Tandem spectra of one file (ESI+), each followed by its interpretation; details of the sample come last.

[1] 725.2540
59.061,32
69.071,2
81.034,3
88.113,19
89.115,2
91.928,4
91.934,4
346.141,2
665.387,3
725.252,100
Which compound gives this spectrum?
Low-mass fragments fit 88.113 C5H14N+, 69.071 C5H9+, 59.061 C2H7N2+. Formula: undetermined. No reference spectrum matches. tR 5.5 min.

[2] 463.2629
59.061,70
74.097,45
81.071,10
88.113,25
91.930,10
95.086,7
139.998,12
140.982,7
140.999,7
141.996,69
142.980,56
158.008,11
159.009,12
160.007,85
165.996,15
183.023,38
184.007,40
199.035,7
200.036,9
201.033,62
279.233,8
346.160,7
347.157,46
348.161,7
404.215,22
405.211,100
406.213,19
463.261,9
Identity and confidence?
Low-mass fragments fit 95.086 C7H11+, 88.113 C5H14N+, 81.071 C6H9+, 74.097 C4H12N+, 59.061 C2H7N2+. Formula candidates: C25H39N2O4S+ 0.19. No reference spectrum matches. tR 5.5 min.

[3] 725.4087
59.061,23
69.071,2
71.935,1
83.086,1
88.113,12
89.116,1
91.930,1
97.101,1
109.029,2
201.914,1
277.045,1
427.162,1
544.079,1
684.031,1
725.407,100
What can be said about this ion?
Composition C36H62NaO13+; not identified further. This ion alone may not settle the call. tR 5.5 min.

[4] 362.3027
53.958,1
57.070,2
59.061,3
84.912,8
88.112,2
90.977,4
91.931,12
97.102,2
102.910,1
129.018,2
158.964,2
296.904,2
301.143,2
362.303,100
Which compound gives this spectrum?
Ion formula probably C21H41NNaO2+. This ion alone may not settle the call. tR 5.5 min.

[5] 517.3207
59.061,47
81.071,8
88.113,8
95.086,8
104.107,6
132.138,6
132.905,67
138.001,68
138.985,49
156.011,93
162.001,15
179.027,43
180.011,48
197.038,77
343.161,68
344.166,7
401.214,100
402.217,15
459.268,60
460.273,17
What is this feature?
Low-mass fragments fit 132.138 C7H18NO+, 104.107 C5H14NO+, 95.086 C7H11+, 88.113 C5H14N+, 81.071 C6H9+, 59.061 C2H7N2+. Formula: undetermined. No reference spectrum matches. tR 5.6 min.

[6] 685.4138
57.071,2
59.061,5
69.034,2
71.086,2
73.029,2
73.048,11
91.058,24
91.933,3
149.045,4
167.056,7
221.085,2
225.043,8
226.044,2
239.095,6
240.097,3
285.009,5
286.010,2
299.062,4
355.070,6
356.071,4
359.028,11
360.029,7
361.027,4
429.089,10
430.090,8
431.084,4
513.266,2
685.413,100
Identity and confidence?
Likely siloxane background ion. tR 5.6 min.

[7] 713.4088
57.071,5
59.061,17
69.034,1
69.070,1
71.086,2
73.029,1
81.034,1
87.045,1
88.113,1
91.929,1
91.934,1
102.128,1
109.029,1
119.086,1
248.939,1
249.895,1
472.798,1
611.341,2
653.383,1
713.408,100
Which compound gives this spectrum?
Ion formula probably C35H62NaO13+. This ion alone may not settle the call. tR 5.6 min.

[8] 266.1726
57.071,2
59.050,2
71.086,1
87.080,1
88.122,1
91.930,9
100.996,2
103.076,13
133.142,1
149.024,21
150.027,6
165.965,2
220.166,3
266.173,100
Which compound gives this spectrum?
Composition C13H25NNaO3+; not identified further. This ion alone may not settle the call. tR 5.6 min.

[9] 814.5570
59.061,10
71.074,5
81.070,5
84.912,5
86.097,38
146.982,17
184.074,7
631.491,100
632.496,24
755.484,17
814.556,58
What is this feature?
Likely the lipid PC 34:1;O2 (C42H82NO10P, [M+Na]+). tR 5.6 min.
Peak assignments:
814.556: C42H82NNaO10P+ (precursor)
755.484: C39H73NaO10P+
146.982: C2H5NaO4P+
86.097: C5H12N+
81.070: C6H9+

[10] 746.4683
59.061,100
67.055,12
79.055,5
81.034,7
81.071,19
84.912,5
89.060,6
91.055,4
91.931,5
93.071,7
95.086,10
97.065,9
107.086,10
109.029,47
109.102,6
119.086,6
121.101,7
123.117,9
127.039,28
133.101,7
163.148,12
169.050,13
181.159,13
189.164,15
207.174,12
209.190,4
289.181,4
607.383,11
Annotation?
Ion formula probably C38H68NO13+. tR 5.6 min.
Peak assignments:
289.181: C18H25O3+
209.190: C14H25O+
207.174: C14H23O+
189.164: C14H21+
181.159: C12H21O+
169.050: C8H9O4+
163.148: C12H19+
133.101: C10H13+
127.039: C6H7O3+
123.117: C9H15+
121.101: C9H13+
119.086: C9H11+
109.102: C8H13+
109.029: C6H5O2+
107.086: C8H11+
97.065: C6H9O+
95.086: C7H11+
93.071: C7H9+
91.055: C7H7+
89.060: C4H9O2+
81.071: C6H9+
81.034: C5H5O+
79.055: C6H7+
67.055: C5H7+

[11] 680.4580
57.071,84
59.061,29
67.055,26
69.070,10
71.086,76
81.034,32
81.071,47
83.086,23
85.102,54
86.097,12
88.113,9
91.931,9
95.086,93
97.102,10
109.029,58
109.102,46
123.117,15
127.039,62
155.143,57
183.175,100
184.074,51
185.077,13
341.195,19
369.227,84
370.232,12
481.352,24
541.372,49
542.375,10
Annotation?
Low-mass fragments fit 123.117 C9H15+, 109.102 C8H13+, 97.102 C7H13+, 95.086 C7H11+, 88.113 C5H14N+, 86.097 C5H12N+, 85.102 C6H13+, 83.086 C6H11+, 81.071 C6H9+, 81.034 C5H5O+, 71.086 C5H11+, 69.070 C5H9+, 67.055 C5H7+, 59.061 C2H7N2+, 57.071 C4H9+. Formula: undetermined. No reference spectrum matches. tR 5.6 min.

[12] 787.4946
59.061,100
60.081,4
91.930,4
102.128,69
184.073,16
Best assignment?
Low-mass fragments fit 102.128 C6H16N+, 59.061 C2H7N2+. Formula: undetermined. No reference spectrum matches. tR 5.6 min.

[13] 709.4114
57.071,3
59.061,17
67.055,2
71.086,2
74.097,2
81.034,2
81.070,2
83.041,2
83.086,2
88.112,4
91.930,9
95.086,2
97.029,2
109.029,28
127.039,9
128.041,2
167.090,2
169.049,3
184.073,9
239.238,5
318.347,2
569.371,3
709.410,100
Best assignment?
Low-mass fragments fit 95.086 C7H11+, 88.112 C5H14N+, 83.086 C6H11+, 81.070 C6H9+, 81.034 C5H5O+, 74.097 C4H12N+, 71.086 C5H11+, 67.055 C5H7+, 59.061 C2H7N2+, 57.071 C4H9+. Formula: undetermined. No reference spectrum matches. tR 5.6 min.

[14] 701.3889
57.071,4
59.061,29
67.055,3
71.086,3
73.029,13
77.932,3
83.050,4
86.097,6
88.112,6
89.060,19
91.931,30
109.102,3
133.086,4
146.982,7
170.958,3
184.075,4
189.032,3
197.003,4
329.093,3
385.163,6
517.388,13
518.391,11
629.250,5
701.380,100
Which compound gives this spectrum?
Low-mass fragments fit 109.102 C8H13+, 89.060 C4H9O2+, 88.112 C5H14N+, 86.097 C5H12N+, 83.050 C5H7O+, 73.029 C3H5O2+, 71.086 C5H11+, 67.055 C5H7+, 59.061 C2H7N2+, 57.071 C4H9+. Possible markers: 89.060 (polyethylene glycol unit). Formula: undetermined. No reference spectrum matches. tR 5.6 min.

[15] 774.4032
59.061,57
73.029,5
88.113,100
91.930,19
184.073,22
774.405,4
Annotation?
Low-mass fragments fit 88.113 C5H14N+, 59.061 C2H7N2+. Formula: undetermined. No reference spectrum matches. tR 5.6 min.

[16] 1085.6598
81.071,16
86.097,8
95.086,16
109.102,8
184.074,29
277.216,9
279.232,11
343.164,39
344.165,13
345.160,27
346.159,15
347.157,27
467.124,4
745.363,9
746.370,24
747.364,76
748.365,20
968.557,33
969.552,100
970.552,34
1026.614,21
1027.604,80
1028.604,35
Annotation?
Low-mass fragments fit 109.102 C8H13+, 95.086 C7H11+, 86.097 C5H12N+, 81.071 C6H9+. Formula: undetermined. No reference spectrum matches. tR 5.6 min.

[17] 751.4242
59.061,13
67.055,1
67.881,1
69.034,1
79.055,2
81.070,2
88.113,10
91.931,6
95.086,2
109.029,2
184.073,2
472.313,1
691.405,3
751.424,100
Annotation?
Neutral losses: C2H4O2 to 691.405. Low-mass fragments fit 95.086 C7H11+, 88.113 C5H14N+, 81.070 C6H9+, 79.055 C6H7+, 69.034 C4H5O+, 67.055 C5H7+, 59.061 C2H7N2+. Formula: undetermined. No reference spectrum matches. tR 5.6 min.

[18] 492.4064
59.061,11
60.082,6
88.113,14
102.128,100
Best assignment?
Ion formula probably C30H54NO4+. tR 5.6 min.
Peak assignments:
102.128: C6H16N+
88.113: C5H14N+
60.082: C3H10N+

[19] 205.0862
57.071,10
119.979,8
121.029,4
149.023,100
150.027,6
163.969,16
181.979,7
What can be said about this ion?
Tentatively Monobutyl phthalate, CCCCOC(=O)c1ccccc1C(=O)O or a related isomer (C12H14O4, [M+H-H2O]+). Likely class: Benzene and substituted derivatives. tR 5.6 min.
Candidates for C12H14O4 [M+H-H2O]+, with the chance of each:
Monobutyl phthalate, CCCCOC(=O)c1ccccc1C(=O)O, p=21%
not listed, p=79%
Peak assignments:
149.023: C8H5O3+
121.029: C7H5O2+
57.071: C4H9+

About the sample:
MS platform: Q-Exactive
Preparation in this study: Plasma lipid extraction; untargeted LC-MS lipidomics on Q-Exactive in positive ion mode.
This injection: run type: pooled QC
Study: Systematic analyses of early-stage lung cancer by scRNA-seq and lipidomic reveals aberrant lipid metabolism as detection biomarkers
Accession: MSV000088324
